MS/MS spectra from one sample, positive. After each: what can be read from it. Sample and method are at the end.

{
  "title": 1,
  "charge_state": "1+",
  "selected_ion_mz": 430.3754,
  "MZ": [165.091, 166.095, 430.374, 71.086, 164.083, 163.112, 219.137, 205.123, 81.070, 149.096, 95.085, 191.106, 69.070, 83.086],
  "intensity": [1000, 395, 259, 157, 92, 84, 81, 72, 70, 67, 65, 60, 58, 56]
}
Ion formula probably C29H49O2+. What was isolated is the M+1 isotope of that ion. RT = 10.9 min

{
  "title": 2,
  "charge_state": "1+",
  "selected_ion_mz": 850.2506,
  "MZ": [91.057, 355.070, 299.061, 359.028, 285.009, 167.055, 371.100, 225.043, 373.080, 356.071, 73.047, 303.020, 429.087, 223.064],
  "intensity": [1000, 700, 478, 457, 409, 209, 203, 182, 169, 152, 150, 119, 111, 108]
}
Likely siloxane background ion. RT = 11.1 min

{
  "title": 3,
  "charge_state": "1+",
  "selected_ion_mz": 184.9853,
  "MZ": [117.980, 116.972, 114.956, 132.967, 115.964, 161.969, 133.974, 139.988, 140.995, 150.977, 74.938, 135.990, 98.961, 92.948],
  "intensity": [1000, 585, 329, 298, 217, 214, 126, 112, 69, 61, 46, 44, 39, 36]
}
Likely inorganic or metal-containing ion. RT = 10.6 min

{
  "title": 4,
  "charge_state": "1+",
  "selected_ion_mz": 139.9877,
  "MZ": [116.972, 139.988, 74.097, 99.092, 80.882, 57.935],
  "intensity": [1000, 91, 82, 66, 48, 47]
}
Likely inorganic or metal-containing ion. RT = 11.7 min

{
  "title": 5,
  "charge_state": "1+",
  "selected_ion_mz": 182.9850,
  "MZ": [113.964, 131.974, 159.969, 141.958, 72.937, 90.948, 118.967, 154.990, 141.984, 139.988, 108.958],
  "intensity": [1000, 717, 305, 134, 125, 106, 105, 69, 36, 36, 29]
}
Likely inorganic or metal-containing ion. RT = 11.1 min

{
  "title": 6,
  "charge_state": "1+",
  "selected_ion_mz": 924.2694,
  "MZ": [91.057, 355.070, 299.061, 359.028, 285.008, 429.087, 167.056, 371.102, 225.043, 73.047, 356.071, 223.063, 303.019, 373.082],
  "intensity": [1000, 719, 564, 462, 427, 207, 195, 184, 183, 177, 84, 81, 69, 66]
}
Likely siloxane background ion. RT = 11.5 min

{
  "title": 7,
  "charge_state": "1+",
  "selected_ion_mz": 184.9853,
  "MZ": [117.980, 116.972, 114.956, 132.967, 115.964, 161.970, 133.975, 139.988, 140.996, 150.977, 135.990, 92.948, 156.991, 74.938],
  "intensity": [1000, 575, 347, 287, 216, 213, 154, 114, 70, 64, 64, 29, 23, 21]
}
Likely inorganic or metal-containing ion. RT = 11.6 min

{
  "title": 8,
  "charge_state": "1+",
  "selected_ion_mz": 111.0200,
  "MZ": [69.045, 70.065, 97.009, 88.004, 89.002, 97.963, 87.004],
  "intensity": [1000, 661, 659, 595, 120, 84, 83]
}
Unassigned. RT = 11.7 min

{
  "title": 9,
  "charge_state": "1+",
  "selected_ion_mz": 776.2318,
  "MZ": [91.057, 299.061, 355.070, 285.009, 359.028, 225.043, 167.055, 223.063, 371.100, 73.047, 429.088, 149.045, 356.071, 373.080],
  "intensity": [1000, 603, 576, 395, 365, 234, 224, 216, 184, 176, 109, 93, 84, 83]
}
Likely siloxane background ion. RT = 10.8 min

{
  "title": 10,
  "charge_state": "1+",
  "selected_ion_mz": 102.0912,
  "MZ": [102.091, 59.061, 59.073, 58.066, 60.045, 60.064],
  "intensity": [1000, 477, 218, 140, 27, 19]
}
The ion is C5H12NO+. RT = 11.3 min

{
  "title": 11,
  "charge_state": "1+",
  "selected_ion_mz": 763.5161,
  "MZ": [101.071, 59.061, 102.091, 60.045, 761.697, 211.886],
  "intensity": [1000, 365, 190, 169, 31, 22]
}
By mass alone: 102.091 C5H12NO+, 101.071 C4H9N2O+, 60.045 C2H6NO+, 59.061 C2H7N2+. RT = 11.7 min

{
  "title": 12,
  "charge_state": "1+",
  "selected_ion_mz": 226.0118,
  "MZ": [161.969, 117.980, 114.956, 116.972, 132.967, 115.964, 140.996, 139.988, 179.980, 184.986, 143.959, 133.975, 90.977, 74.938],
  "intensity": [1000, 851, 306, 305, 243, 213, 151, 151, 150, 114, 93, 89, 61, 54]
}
Likely inorganic or metal-containing ion. RT = 10.4 min

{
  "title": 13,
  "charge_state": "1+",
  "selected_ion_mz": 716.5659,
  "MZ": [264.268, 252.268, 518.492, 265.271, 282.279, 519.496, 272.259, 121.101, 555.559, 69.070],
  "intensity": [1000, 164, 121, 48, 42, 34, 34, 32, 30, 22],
  "label": ["C18H34N+", "C17H34N+", "C34H64NO2+", "", "C18H36NO+", "", "", "", "", ""]
}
Likely the lipid HexCer 34:1;O3 (C40H77NO9, [M+H]+). RT = 10.6 min

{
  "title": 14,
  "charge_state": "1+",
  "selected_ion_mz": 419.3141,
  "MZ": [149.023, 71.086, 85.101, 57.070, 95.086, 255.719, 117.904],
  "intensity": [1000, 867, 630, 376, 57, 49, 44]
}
Formula candidates: C26H43O4+ (score 0.84, explains 89%). The first would be C26H42O4 as [M+H]+. Under C26H43O4+: main product ions: 149.023 C8H5O3+, 95.086 C7H11+, 85.101 C6H13+, 71.086 C5H11+, 57.070 C4H9+. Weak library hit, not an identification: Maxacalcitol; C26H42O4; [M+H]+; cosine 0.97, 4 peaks. RT = 10.5 min

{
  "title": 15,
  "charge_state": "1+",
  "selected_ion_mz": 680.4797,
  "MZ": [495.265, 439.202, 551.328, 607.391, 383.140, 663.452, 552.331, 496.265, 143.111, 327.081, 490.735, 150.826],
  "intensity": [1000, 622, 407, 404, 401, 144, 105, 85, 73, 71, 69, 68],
  "label": ["C30H40O4P+", "C26H32O4P+", "C34H48O4P+", "C38H56O4P+ (loss of C4H11N)", "C22H24O4P+", "C42H64O4P+ (loss of NH3)", "", "", "", "", "", ""]
}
[M+NH4]+ of C42H63O4P, probably Tris(2,4-di-tert-butylphenyl)phosphate, CC(C)(C)c1ccc(OP(=O)(Oc2ccc(C(C)(C)C)cc2C(C)(C)C)Oc2ccc(C(C)(C)C)cc2C(C)(C)C)c(C(C)(C)C)c1. RT = 11.7 min.
Possible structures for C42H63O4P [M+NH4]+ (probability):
- Tris(2,4-di-tert-butylphenyl)phosphate, CC(C)(C)c1ccc(OP(=O)(Oc2ccc(C(C)(C)C)cc2C(C)(C)C)Oc2ccc(C(C)(C)C)cc2C(C)(C)C)c(C(C)(C)C)c1, p=0.84
- not listed, p=0.16

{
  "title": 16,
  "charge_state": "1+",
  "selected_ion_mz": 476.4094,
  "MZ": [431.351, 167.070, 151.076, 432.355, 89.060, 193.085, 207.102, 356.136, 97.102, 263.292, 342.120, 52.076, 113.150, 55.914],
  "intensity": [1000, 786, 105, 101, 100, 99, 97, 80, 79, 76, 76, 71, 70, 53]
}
Mass differences fit C2H7N to 431.351. Formula candidates: C30H54NO3+ (score 0.88, explains 64%). The first would be C30H53NO3 as [M+H]+. Under C30H54NO3+: assigned ions: 431.351 C28H47O3+, 207.102 C12H15O3+, 193.085 C11H13O3+, 167.070 C9H11O3+, 151.076 C9H11O2+, 97.102 C7H13+. RT = 10.6 min

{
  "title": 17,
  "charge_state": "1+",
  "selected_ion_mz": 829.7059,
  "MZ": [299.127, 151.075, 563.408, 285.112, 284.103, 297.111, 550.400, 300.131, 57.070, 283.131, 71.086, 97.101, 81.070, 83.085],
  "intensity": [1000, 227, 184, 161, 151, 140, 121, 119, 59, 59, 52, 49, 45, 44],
  "label": ["C18H19O4+", "C9H11O2+", "C37H55O4+", "C17H17O4+", "C17H16O4+•", "C18H17O4+", "C36H54O4+•", "", "C4H9+", "C18H19O3+", "C5H11+", "C7H13+", "C6H9+", "C6H11+"]
}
Ion formula probably C56H93O4+. RT = 11.0 min

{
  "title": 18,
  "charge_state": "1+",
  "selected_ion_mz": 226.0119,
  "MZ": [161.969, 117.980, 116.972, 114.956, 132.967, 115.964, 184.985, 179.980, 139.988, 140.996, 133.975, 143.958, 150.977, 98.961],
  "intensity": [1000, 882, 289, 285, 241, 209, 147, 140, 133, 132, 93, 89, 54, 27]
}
Likely inorganic or metal-containing ion. RT = 11.0 min

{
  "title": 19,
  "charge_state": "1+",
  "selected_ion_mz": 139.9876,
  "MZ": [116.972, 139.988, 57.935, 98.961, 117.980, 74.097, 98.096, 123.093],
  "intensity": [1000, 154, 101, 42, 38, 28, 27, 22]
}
Likely nickel adduct ion: NiC4H6N2+. RT = 10.7 min

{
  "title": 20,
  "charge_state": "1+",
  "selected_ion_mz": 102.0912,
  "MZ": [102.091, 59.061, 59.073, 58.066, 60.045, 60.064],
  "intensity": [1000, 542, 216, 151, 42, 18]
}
The ion is C5H12NO+. RT = 10.8 min

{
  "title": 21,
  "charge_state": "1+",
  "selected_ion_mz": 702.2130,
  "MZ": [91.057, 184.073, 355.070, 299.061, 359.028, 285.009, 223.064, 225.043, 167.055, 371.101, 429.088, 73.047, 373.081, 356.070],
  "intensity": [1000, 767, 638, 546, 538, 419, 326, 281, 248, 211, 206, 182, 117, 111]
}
Likely siloxane background ion. RT = 10.5 min

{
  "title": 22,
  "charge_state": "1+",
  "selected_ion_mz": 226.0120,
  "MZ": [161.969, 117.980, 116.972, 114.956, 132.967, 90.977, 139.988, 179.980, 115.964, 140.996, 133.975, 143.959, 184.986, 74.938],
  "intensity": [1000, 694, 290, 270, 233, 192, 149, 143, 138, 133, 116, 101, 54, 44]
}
Likely inorganic or metal-containing ion. RT = 11.5 min

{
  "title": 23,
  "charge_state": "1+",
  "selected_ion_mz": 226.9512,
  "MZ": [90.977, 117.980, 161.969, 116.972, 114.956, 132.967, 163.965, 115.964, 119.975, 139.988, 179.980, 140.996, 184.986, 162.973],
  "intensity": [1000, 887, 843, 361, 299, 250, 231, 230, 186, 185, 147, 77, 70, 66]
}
Likely inorganic or metal-containing ion. RT = 11.6 min

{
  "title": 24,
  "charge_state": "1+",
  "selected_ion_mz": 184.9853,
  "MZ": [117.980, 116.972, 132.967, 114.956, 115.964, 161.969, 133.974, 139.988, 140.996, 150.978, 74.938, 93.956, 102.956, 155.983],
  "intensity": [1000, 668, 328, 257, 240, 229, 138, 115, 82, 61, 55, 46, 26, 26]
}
Likely inorganic or metal-containing ion. RT = 11.1 min

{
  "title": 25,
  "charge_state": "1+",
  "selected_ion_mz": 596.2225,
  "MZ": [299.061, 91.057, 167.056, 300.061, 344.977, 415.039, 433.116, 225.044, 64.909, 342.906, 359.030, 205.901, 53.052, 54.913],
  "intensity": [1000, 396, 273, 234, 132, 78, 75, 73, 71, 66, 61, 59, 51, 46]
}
Likely siloxane background ion. RT = 10.6 min

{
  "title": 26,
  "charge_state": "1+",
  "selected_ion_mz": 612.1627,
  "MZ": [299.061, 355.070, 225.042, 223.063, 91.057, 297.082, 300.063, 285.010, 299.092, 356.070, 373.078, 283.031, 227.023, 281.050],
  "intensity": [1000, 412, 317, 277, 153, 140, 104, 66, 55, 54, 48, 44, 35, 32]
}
Likely siloxane background ion. RT = 10.7 min

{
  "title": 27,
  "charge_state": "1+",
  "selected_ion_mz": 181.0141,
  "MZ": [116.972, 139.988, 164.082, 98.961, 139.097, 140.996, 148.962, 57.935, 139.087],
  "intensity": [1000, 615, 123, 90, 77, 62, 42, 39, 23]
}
Likely inorganic or metal-containing ion. RT = 10.6 min

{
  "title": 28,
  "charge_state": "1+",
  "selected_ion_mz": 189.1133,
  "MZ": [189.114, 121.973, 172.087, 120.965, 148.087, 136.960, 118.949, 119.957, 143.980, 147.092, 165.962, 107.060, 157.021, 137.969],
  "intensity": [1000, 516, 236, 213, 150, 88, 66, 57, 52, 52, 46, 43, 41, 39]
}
Likely inorganic or metal-containing ion. RT = 10.5 min

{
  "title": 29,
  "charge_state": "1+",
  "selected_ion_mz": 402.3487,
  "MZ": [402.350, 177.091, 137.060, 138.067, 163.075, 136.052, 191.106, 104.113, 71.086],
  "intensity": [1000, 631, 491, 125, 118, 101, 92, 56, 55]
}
By mass alone: 137.060 C8H9O2+, 71.086 C5H11+. Formula candidates: C23H49NO2P+ (score 0.14, explains 84%). RT = 10.8 min

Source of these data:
Organism or sample type: Homo sapiens
Mass spectrometer: Q Exactive
Preparation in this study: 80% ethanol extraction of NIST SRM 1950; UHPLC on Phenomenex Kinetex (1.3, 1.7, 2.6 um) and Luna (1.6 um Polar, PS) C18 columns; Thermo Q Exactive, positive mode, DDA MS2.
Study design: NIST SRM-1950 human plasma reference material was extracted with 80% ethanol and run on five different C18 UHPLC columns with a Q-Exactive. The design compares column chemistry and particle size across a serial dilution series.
Run details: extract: 80% ethanol; method: Luna 1.6 um C18 PS; dose: dilution factor 1; material: serum (NIST SRM 1950)
Study: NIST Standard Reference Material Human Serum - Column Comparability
